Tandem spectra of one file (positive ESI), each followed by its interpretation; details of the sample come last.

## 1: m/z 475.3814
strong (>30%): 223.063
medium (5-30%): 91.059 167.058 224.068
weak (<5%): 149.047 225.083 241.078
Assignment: Likely siloxane background ion. (p = 0.95). Elutes at 0.5 min.

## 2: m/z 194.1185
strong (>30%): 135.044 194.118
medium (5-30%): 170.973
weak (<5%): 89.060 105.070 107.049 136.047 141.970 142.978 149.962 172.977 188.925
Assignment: Low-mass fragments fit 107.049 C7H7O+, 105.070 C8H9+, 89.060 C4H9O2+. Elutes at 0.5 min.

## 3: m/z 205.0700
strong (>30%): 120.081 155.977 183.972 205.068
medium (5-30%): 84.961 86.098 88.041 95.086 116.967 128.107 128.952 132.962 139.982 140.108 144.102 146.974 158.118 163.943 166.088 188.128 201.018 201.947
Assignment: No annotation. Elutes at 0.5 min.

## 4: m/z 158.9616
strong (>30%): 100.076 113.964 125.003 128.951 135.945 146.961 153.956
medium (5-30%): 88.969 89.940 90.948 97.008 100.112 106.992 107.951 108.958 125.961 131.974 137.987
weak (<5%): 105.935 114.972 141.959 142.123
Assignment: Likely inorganic or metal-containing ion. (p = 0.80). Elutes at 0.5 min.

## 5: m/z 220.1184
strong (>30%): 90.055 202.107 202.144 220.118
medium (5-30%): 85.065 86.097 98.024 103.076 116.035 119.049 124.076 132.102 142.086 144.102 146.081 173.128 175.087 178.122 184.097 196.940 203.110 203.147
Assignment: [M+H]+ of C9H17NO5, probably pantothenic acid, CC(C)(CO)C(O)C(=O)NCCC(=O)O. (p = 0.82). Elutes at 0.5 min.
Fragment ions: m/z 220.118 C9H18NO5+ precursor; m/z 202.107 C9H16NO4+ (loss of H2O); m/z 184.097 C9H14NO3+ (loss of 2 H2O); m/z 146.081 C6H12NO3+ (loss of C3H6O2); m/z 144.102 C7H14NO2+ (loss of C2H4O3); m/z 142.086 C7H12NO2+ (loss of C2H6O3); m/z 132.102 C6H14NO2+ (loss of C3H4O3); m/z 124.076 C7H10NO+ (loss of C2H8O4); m/z 119.049 C8H7O+; m/z 116.035 C4H6NO3+; m/z 103.076 C5H11O2+; m/z 98.024 C4H4NO2+; m/z 90.055 C3H8NO2+; m/z 86.097 C5H12N+; m/z 85.065 C5H9O+
Ranked candidates for C9H17NO5 [M+H]+: pantothenic acid, CC(C)(CO)C(O)C(=O)NCCC(=O)O: 82%; other: 18%

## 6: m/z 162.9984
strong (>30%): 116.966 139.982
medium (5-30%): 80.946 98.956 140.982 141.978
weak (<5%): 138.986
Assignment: Likely inorganic or metal-containing ion. (p = 0.80). Elutes at 0.5 min.

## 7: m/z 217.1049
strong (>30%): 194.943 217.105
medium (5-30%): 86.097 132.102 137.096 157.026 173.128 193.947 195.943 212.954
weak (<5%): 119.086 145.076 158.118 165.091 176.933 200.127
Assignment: Low-mass fragments fit 137.096 C9H13O+, 119.086 C9H11+, 86.097 C5H12N+. Possible markers: 86.097 (leucine or isoleucine immonium). Elutes at 0.5 min.

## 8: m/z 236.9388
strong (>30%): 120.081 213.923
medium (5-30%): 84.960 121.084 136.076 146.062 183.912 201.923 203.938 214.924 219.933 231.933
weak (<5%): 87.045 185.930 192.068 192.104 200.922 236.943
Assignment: Likely inorganic or metal-containing ion. (p = 0.80). Elutes at 0.6 min.

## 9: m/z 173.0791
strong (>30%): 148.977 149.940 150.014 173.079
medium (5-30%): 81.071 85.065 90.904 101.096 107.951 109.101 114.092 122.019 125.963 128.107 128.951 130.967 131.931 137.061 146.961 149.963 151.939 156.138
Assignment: Low-mass fragments fit 101.096 C6H13O+. Elutes at 0.6 min.

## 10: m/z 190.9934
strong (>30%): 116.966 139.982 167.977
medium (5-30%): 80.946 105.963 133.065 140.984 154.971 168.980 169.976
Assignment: Likely inorganic or metal-containing ion. (p = 0.80). Elutes at 0.6 min.

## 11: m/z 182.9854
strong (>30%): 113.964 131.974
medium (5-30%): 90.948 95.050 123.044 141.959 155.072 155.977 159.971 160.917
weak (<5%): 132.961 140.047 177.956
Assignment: Probably not a sample metabolite as such: iron adduct ion, FeC5H7N2O2+. A better scan would help confirm this. (p = 0.92). Elutes at 0.6 min.

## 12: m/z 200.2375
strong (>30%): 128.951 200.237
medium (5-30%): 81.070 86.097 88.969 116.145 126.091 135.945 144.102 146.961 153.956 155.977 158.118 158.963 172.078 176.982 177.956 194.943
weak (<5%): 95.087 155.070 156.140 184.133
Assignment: Likely inorganic or metal-containing ion. (p = 0.80). Elutes at 0.6 min.

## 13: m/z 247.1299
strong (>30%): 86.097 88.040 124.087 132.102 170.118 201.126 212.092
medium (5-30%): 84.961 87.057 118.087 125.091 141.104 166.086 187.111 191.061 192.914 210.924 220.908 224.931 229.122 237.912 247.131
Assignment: Low-mass fragments fit 170.118 C9H16NO2+, 132.102 C6H14NO2+, 124.087 C6H10N3+, 88.040 C3H6NO2+, 86.097 C5H12N+. Possible markers: 86.097 (leucine or isoleucine immonium). Elutes at 0.6 min.

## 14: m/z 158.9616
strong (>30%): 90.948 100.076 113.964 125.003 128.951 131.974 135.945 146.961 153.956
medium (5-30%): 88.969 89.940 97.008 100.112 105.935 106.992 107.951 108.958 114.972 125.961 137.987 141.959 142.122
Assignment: Likely inorganic or metal-containing ion. (p = 0.80). Elutes at 0.6 min.

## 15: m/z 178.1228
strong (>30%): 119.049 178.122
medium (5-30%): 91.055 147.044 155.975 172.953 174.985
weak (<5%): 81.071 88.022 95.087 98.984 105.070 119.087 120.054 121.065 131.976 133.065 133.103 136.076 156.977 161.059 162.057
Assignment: Ion formula C11H16NO+; adduct and structure open. Elutes at 0.6 min.

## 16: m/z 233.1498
strong (>30%): 85.029 86.097 132.102 187.144 233.154
medium (5-30%): 75.064 84.046 84.960 87.100 95.087 99.988 101.072 113.964 117.999 133.107 173.083 188.150 204.935 207.057 210.952 215.142 216.163
Assignment: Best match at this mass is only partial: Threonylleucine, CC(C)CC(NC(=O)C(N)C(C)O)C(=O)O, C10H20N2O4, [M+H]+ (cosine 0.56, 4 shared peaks). Ranked ion formulas (unconfirmed): C10H21N2O4+ 0.78. If right, neutral C10H20N2O4, [M+H]+. Under C10H21N2O4+: main product ions: 187.144 C9H19N2O2+, 132.102 C6H14NO2+, 86.097 C5H12N+, 85.029 C4H5O2+. Losses from the precursor: CH2O2 to 187.144. Elutes at 0.6 min.

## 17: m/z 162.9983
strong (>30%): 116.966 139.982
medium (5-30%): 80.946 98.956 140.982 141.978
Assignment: Likely inorganic or metal-containing ion. (p = 0.80). Elutes at 0.6 min.

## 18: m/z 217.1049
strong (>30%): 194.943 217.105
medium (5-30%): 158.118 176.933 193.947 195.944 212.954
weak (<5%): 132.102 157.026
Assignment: Likely inorganic or metal-containing ion. (p = 0.80). Elutes at 0.6 min.

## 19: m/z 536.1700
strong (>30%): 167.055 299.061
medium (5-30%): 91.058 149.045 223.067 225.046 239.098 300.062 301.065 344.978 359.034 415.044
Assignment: Likely siloxane background ion. (p = 0.95). Elutes at 0.6 min.

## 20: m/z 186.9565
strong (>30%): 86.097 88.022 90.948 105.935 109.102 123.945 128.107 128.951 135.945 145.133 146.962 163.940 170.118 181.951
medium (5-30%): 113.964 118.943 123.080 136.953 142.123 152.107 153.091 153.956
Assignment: Likely inorganic or metal-containing ion. (p = 0.80). Elutes at 0.6 min.

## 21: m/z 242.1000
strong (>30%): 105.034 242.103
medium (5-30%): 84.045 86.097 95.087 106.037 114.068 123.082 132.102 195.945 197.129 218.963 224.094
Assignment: [M+Na]+ of C9H17NO5, probably pantothenic acid, CC(C)(CO)C(O)C(=O)NCCC(=O)O. Class: Organooxygen compounds. This ion alone may not settle the call. (p = 0.87). Elutes at 0.6 min.
Fragment ions: m/z 242.103 C9H17NNaO5+ precursor; m/z 132.102 C6H14NO2+; m/z 105.034 C7H5O+; m/z 86.097 C5H12N+; m/z 84.045 C4H6NO+

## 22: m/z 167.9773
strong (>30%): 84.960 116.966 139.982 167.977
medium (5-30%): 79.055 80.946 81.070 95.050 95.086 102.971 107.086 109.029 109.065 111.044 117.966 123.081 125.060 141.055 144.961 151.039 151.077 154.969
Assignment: Likely inorganic or metal-containing ion. (p = 0.80). Elutes at 0.6 min.

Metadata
Species named by the depositors: Homo sapiens
MS platform: Q Exactive
Preparation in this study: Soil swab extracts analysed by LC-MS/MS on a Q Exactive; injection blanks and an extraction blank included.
Material: soil beneath corpse left hip
Time: 16 days since placement
Health: post rupture
Setting: pine forest
Treatment: corpse decomposition
Data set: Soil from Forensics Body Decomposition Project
